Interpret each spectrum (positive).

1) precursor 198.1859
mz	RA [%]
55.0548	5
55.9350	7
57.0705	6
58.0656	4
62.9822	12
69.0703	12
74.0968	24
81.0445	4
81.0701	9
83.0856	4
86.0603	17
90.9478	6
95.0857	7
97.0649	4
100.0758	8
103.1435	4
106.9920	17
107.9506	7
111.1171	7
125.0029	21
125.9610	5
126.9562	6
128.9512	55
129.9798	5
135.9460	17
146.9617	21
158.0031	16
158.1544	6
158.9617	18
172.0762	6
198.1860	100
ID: Composition C12H24NO+; not identified further. A better scan would help confirm this. Some main peaks are unassigned, so the spectrum may be mixed. It comes off at 286 s.

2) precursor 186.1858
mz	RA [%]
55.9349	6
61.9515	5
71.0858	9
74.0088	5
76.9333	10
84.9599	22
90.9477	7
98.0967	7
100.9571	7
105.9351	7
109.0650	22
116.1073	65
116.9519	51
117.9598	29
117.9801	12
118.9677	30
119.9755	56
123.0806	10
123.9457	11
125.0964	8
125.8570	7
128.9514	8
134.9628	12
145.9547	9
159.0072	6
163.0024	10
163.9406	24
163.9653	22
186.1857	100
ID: C11H24NO+; most likely C11H23NO as [M+H]+. No structure assigned. Some main peaks are unassigned, so the spectrum may be mixed. It comes off at 290 s.

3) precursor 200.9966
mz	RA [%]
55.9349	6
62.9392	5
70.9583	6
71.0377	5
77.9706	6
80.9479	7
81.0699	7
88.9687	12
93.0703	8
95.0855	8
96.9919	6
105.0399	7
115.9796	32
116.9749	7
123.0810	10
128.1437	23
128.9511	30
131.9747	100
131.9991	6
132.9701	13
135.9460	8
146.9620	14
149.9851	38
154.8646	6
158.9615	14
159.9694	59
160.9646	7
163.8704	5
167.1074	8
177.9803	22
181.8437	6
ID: Likely inorganic or metal-containing ion. It comes off at 291 s.

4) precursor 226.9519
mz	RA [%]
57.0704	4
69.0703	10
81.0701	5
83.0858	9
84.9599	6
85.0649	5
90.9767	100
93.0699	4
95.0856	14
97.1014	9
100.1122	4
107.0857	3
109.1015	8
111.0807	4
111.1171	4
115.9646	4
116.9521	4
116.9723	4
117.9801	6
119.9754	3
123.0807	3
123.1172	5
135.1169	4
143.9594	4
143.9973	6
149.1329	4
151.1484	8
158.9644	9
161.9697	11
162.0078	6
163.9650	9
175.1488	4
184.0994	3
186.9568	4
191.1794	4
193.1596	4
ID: Likely salt cluster ion: C3H3O6Na4+. A better scan would help confirm this. It comes off at 293 s.

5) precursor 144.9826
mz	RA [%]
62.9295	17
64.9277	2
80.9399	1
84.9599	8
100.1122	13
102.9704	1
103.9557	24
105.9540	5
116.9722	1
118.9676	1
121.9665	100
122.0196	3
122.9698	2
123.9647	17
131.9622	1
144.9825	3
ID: Likely inorganic or metal-containing ion. It comes off at 296 s.

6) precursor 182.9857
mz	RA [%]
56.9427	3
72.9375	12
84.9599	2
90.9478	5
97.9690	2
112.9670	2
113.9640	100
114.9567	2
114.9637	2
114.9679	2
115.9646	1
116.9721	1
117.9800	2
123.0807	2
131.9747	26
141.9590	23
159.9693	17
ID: Likely inorganic or metal-containing ion. It comes off at 297 s.

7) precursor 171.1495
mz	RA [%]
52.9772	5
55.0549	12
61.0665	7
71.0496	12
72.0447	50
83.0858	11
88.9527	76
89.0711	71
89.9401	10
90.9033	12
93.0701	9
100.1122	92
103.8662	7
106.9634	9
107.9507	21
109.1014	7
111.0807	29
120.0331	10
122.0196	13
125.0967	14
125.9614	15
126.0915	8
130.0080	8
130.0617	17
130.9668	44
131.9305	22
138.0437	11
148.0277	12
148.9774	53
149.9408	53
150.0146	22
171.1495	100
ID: C9H19N2O+; most likely C9H18N2O as [M+H]+. No structure assigned. It comes off at 297 s.

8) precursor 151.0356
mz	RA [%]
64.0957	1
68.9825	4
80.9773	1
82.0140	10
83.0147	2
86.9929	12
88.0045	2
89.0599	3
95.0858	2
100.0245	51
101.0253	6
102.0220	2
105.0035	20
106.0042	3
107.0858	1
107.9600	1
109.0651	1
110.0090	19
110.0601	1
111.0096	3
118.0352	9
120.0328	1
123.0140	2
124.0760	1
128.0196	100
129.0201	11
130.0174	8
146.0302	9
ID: Likely magnesium adduct ion: MgC5H7N2O2+. It comes off at 298 s.

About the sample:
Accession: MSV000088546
